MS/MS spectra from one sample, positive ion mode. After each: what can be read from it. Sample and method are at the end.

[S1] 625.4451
strong (>30%): 607.4345 625.4454 [precursor]
medium (5-30%): 55.0551 [C4H7+] 67.0549 [C5H7+] 79.0548 [C6H7+] 81.0704 [C6H9+] 91.0546 [C7H7+] 93.0703 [C7H9+] 95.0860 [C7H11+] 105.0702 [C8H9+] 107.0858 [C8H11+] 119.0858 [C9H11+] 131.0855 [C10H11+] 133.1012 [C10H13+] 145.1012 [C11H13+] 147.1167 [C11H15+] 159.1170 [C12H15+] 161.1325 [C12H17+] 241.1950 [C18H25+] 259.2053 [C18H27O+] 275.2002 [C18H27O2+] 349.2364
Which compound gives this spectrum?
Ion formula probably C39H61O6+. Retention 10.7 min.

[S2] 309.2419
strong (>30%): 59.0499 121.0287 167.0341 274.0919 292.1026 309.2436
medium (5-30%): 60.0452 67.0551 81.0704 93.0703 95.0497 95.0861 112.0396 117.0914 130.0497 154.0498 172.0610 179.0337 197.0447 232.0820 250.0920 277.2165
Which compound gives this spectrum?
Precursor loses CH4O to 277.2165. Fragments with one fitting formula: 117.0914 C6H13O2+, 95.0861 C7H11+, 95.0497 C6H7O+, 93.0703 C7H9+, 81.0704 C6H9+. Retention 10.8 min.

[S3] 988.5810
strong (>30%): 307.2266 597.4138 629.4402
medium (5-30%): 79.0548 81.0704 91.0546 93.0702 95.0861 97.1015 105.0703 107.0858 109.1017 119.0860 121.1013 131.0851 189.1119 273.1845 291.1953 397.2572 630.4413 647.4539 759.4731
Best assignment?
Fragments with one fitting formula: 121.1013 C9H13+, 119.0860 C9H11+, 109.1017 C8H13+, 107.0858 C8H11+, 105.0703 C8H9+, 97.1015 C7H13+, 95.0861 C7H11+, 93.0702 C7H9+, 91.0546 C7H7+, 81.0704 C6H9+, 79.0548 C6H7+. Retention 10.9 min.

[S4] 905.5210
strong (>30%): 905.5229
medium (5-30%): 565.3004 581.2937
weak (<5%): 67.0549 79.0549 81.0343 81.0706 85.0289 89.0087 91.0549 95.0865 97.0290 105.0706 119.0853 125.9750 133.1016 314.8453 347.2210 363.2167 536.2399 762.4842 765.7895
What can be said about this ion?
Fragments with one fitting formula: 133.1016 C10H13+, 119.0853 C9H11+, 105.0706 C8H9+, 97.0290 C5H5O2+, 91.0549 C7H7+, 85.0289 C4H5O2+, 81.0706 C6H9+, 79.0549 C6H7+, 67.0549 C5H7+. Commonly read as 91.0549 (benzyl or tropylium), though other structures fit. Retention 11.1 min.

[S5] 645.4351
strong (>30%): 81.0705 [C6H9+] 275.2003 [C18H27O2+] 321.2057 [C19H29O4+] 595.3986 [C37H55O6+ (loss of CH6O2)] 613.4092 [C37H57O7+ (loss of CH4O)]
medium (5-30%): 55.0550 [C4H7+] 67.0549 [C5H7+] 79.0548 [C6H7+] 91.0547 [C7H7+] 93.0703 [C7H9+] 95.0860 [C7H11+] 105.0703 [C8H9+] 107.0858 [C8H11+] 109.0651 [C7H9O+] 119.0858 [C9H11+] 121.1013 [C9H13+] 131.0858 [C10H11+] 145.1012 [C11H13+] 163.1118 [C11H15O+] 247.1694 [C16H23O2+] 614.4145 645.4386 [precursor]
Best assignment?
Ion formula probably C38H61O8+. Retention 11.3 min.

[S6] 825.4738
strong (>30%): 825.4752 [precursor]
medium (5-30%): 81.0705 [C6H9+] 93.0706 [C7H9+] 105.0704 [C8H9+] 247.1704 [C16H23O2+] 275.1995 [C16H28NaO2+] 533.2714 613.4130 [C37H57O7+] 627.4257 628.4282
weak (<5%): 67.0549 [C5H7+] 79.0550 [C6H7+] 83.0862 [C6H11+] 91.0549 [C7H7+] 107.0860 [C8H11+] 109.0655 [C7H9O+] 119.0859 [C9H11+] 133.1014 [C10H13+] 534.2800 [C27H43NaO9+•] 595.4000 614.4139 645.4371
What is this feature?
The ion is C45H70NaO12+. Another ion of the same compound would help confirm this. Retention 11.5 min.

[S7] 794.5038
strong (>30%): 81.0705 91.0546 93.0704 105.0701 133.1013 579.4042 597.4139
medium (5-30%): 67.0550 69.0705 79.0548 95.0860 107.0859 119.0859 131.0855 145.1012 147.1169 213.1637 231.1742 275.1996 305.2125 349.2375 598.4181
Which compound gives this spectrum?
Fragments with one fitting formula: 147.1169 C11H15+, 145.1012 C11H13+, 133.1013 C10H13+, 131.0855 C10H11+, 119.0859 C9H11+, 107.0859 C8H11+, 105.0701 C8H9+, 95.0860 C7H11+, 93.0704 C7H9+, 91.0546 C7H7+, 81.0705 C6H9+, 79.0548 C6H7+, 69.0705 C5H9+. Commonly read as 91.0546 (benzyl or tropylium), though other structures fit. Retention 11.5 min.

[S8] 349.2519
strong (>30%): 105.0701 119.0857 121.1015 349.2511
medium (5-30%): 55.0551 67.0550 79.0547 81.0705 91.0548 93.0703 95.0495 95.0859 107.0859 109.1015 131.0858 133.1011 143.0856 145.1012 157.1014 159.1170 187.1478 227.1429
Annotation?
Tentative formulas, best first: C25H33O+ (88% of fragment height). Under C25H33O+: fragments: 227.1429 C16H19O+, 187.1478 C14H19+, 159.1170 C12H15+, 157.1014 C12H13+, 145.1012 C11H13+, 143.0856 C11H11+, 133.1011 C10H13+, 131.0858 C10H11+, 121.1015 C9H13+, 119.0857 C9H11+, 109.1015 C8H13+, 107.0859 C8H11+, 105.0701 C8H9+, 95.0859 C7H11+, 95.0495 C6H7O+, 93.0703 C7H9+, 91.0548 C7H7+, 81.0705 C6H9+, 79.0547 C6H7+, 67.0550 C5H7+, 55.0551 C4H7+. Retention 11.7 min.

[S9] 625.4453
strong (>30%): 607.4349 625.4456 [precursor]
medium (5-30%): 55.0551 [C4H7+] 67.0550 [C5H7+] 69.0706 [C5H9+] 79.0548 [C6H7+] 81.0704 [C6H9+] 91.0547 [C7H7+] 93.0703 [C7H9+] 95.0860 [C7H11+] 105.0703 [C8H9+] 107.0858 [C8H11+] 119.0857 [C9H11+] 131.0856 [C10H11+] 133.1013 [C10H13+] 145.1012 [C11H13+] 147.1168 [C11H15+] 161.1324 [C12H17+] 241.1948 [C18H25+] 259.2057 [C18H27O+] 275.2002 349.2370 [C21H33O4+]
Which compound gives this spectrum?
Ion formula probably C39H61O6+. Retention 11.8 min.

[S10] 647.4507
strong (>30%): 55.0551 [C4H7+] 67.0549 [C5H7+] 79.0549 [C6H7+] 81.0704 [C6H9+] 93.0704 [C7H9+] 109.0652 [C7H9O+] 121.1015 [C9H13+] 307.2264 [C19H31O3+] 397.2575 597.4136 629.4401 647.4481 [precursor]
medium (5-30%): 71.0497 [C4H7O+] 83.0861 [C6H11+] 91.0547 [C7H7+] 95.0858 [C7H11+] 105.0702 [C8H9+] 107.0859 [C8H11+] 119.0856 [C9H11+] 125.0963 [C8H13O+] 291.1945 630.4391
Best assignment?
Ion formula probably C38H63O8+. Retention 12.0 min.

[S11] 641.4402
strong (>30%): 81.0704 [C6H9+] 275.2005 [C18H27O2+] 349.2372 [C21H33O4+] 623.4298 641.4397 [precursor]
medium (5-30%): 55.0551 [C4H7+] 67.0549 [C5H7+] 79.0548 [C6H7+] 83.0862 [C6H11+] 91.0546 [C7H7+] 93.0704 [C7H9+] 95.0860 [C7H11+] 105.0701 [C8H9+] 107.0860 [C8H11+] 109.0651 [C7H9O+] 119.0858 [C9H11+] 131.0856 [C10H11+] 133.1014 [C10H13+] 145.1012 [C11H13+] 147.1168 [C11H15+] 149.1322 [C11H17+] 624.4337
Best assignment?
Ion formula probably C39H61O7+. Retention 12.2 min.
Possible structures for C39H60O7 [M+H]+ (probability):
CCC=CCC1C(=O)C=CC1CCCCCCCC(=O)OCC(CO)OC(=O)CCCCCCCC1C=CC(=O)C1CC=CCC (in silico), p=13%
CCC=CCC1C(=O)C=CC1CCCCCCCC(=O)OCC(O)COC(=O)CCCCCCCC1C=CC(=O)C1CC=CCC (in silico), p=4%
something else, p=83%

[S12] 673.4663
strong (>30%): 67.0549 [C5H7+] 81.0705 [C6H9+] 105.0703 [C8H9+] 275.2001 349.2370 [C21H33O4+] 623.4308 [C39H59O6+ (loss of CH6O2)] 641.4424 [C39H61O7+ (loss of CH4O)] 655.4548
medium (5-30%): 55.0552 [C4H7+] 79.0548 [C6H7+] 83.0860 [C6H11+] 91.0547 [C7H7+] 93.0702 [C7H9+] 95.0861 [C7H11+] 107.0859 [C8H11+] 109.0649 [C7H9O+] 119.0859 [C9H11+] 131.0856 [C10H11+] 133.1013 [C10H13+] 147.1169 [C11H15+] 624.4291 673.4671 [precursor]
What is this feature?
Ion formula probably C40H65O8+. Retention 12.2 min.

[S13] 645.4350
strong (>30%): 67.0549 [C5H7+] 81.0705 [C6H9+] 93.0703 [C7H9+] 95.0860 [C7H11+] 275.2006 [C18H27O2+] 321.2053 613.4084 627.4241 645.4359 [precursor]
medium (5-30%): 55.0550 [C4H7+] 79.0548 [C6H7+] 91.0547 [C7H7+] 105.0703 [C8H9+] 107.0861 [C8H11+] 109.1015 [C8H13+] 119.0857 [C9H11+] 121.1011 [C9H13+] 131.0853 [C10H11+] 145.1013 [C11H13+] 149.0961 [C10H13O+] 349.2365 628.4266
Annotation?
Ion formula probably C38H61O8+. Retention 12.2 min.

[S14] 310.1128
strong (>30%): 121.0286 [C7H5O2+] 167.0340 [C8H7O4+] 274.0920 [C11H16NO7+ (loss of 2 H2O)] 292.1029 [C11H18NO8+ (loss of H2O)]
medium (5-30%): 60.0452 [C2H6NO+] 67.0549 [C5H7+] 68.0502 [C4H6N+] 84.0450 [C4H6NO+] 112.0396 [C5H6NO2+] 130.0500 [C5H8NO3+] 150.0550 [C8H8NO2+] 151.0385 [C8H7O3+] 154.0497 [C7H8NO3+] 172.0602 [C7H10NO4+] 179.0343 [C9H7O4+] 179.1432 196.0604 [C9H10NO4+] 197.0445 [C9H9O5+] 232.0822 [C9H14NO6+ (loss of C2H6O3)] 250.0919 [C9H16NO7+ (loss of C2H4O2)] 256.0820 [C11H14NO6+ (loss of 3 H2O)] 277.2157
Identity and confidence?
[M+H]+ of C11H19NO9; probably N-acetylneuraminate, CC(=O)NC1C(O)CC(O)(C(=O)O)OC1C(O)C(O)CO or a near isomer. Retention 12.3 min.
Possible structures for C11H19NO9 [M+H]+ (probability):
N-acetylneuraminate, CC(=O)NC1C(O)CC(O)(C(=O)O)OC1C(O)C(O)CO, p=33%
Aceneuramic acid, CC(=O)NC(C(O)CC(=O)C(=O)O)C(O)C(O)C(O)CO, p=6%
something else, p=61%

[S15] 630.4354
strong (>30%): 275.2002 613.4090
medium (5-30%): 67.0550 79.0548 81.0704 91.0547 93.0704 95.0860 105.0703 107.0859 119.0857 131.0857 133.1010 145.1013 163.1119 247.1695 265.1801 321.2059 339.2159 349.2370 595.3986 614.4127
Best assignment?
Ion C37H60NO7+, likely [M+NH4]+ of C37H56O7; structure open. Retention 12.4 min.

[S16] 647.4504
strong (>30%): 67.0549 [C5H7+] 69.0706 [C5H9+] 79.0547 [C6H7+] 81.0705 [C6H9+] 93.0702 [C7H9+] 95.0859 [C7H11+] 335.2574 369.2280 [C20H33O6+] 597.4141 629.4409 [C38H61O7+ (loss of H2O)] 647.4512 [precursor]
medium (5-30%): 55.0551 [C4H7+] 71.0498 [C4H7O+] 91.0548 [C7H7+] 105.0703 [C8H9+] 107.0858 [C8H11+] 109.1014 [C8H13+] 119.0858 [C9H11+] 137.0962 [C9H13O+] 199.0968 [C10H15O4+] 217.1582 615.4268 [C37H59O7+ (loss of CH4O)]
Best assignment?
Ion formula probably C38H63O8+. Retention 12.5 min.

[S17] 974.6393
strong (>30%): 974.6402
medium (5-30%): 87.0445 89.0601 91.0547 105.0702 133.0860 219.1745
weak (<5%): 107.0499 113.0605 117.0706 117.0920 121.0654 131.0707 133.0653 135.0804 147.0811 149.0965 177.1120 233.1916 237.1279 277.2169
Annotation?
Fragments with one fitting formula: 135.0804 C9H11O+, 133.0860 C6H13O3+, 131.0707 C6H11O3+, 121.0654 C8H9O+, 117.0706 C9H9+, 113.0605 C6H9O2+, 107.0499 C7H7O+, 105.0702 C8H9+, 91.0547 C7H7+, 89.0601 C4H9O2+, 87.0445 C4H7O2+. Commonly read as 133.0860 (polyethylene glycol unit), 91.0547 (benzyl or tropylium), 89.0601 (polyethylene glycol unit), though other structures fit. Retention 12.5 min.

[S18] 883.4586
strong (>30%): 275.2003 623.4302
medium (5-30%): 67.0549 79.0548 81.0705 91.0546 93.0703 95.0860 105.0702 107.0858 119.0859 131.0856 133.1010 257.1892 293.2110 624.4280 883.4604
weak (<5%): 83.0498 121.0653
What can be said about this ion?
Fragments with one fitting formula: 133.1010 C10H13+, 131.0856 C10H11+, 119.0859 C9H11+, 107.0858 C8H11+, 105.0702 C8H9+, 95.0860 C7H11+, 93.0703 C7H9+, 91.0546 C7H7+, 81.0705 C6H9+, 79.0548 C6H7+, 67.0549 C5H7+. Retention 12.7 min.

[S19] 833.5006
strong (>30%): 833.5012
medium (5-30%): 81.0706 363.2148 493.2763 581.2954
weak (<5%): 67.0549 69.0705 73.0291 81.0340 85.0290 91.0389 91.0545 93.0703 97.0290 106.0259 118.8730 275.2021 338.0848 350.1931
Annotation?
Fragments with one fitting formula: 97.0290 C5H5O2+, 93.0703 C7H9+, 91.0545 C7H7+, 91.0389 C3H7O3+, 85.0290 C4H5O2+, 81.0706 C6H9+, 81.0340 C5H5O+, 73.0291 C3H5O2+, 69.0705 C5H9+, 67.0549 C5H7+. Retention 12.7 min.

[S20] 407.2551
strong (>30%): 113.0001 [CH6O4P+] 169.0260 [C4H10O5P+]
medium (5-30%): 407.2551 [precursor]
weak (<5%): 57.0708 [C4H9+]
Annotation?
Ion C20H40O6P+, likely [M+H]+ of C20H39O6P; structure open. Retention 12.8 min.
Possible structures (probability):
CCCCCCCCCCCCCCCC(=O)OCC1COP(=O)(OC)O1 as [M+H]+ (in silico), p=16%
CCCCCCCCCCCCCCCC(=O)OCC(O)COP(=O)(O)OC as [M+H-H2O]+, p=9%
something else, p=75%

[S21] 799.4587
strong (>30%): 799.4592 [precursor]
medium (5-30%): 79.0548 [C6H7+] 81.0704 [C6H9+] 93.0704 [C7H9+] 491.2621 [C25H40NaO8+] 549.2668 [C27H42NaO10+] 601.4469
weak (<5%): 57.0343 [C3H5O+] 61.0293 [C2H5O2+] 67.0550 [C5H7+] 69.0343 [C4H5O+] 73.0289 [C3H5O2+] 85.0292 [C4H5O2+] 91.0549 [C7H7+] 95.0861 [C7H11+] 97.0291 [C5H5O2+] 105.0704 [C8H9+] 121.1016 [C9H13+] 309.2440 [C19H33O3+] 331.1902 [C20H27O4+] 492.2655 602.4456
What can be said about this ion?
Ion C43H68NaO12+, likely [M+Na]+ of C43H68O12; structure open. Another ion of the same compound would help confirm this. Retention 12.9 min.

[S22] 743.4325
strong (>30%): 743.4355 [precursor]
medium (5-30%): 465.2090 [C22H34NaO9+] 519.2926 [C27H44NaO8+]
weak (<5%): 55.0548 [C4H7+] 67.0549 [C5H7+] 85.0290 [C4H5O2+] 91.0548 [C7H7+] 102.1409 102.9807 198.9528 302.7119 701.0085 737.5300
What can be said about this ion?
Ion formula probably C40H64NaO11+. Retention 13.1 min.

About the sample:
Study design: Arabidopsis Col-0 plants were locally inoculated with avirulent or virulent Pseudomonas syringae, or MgCl2 as control, to induce systemic acquired resistance. Metabolomics of local infected leaves and uninfected distal leaves was compared.
Run type: pooled QC
Title: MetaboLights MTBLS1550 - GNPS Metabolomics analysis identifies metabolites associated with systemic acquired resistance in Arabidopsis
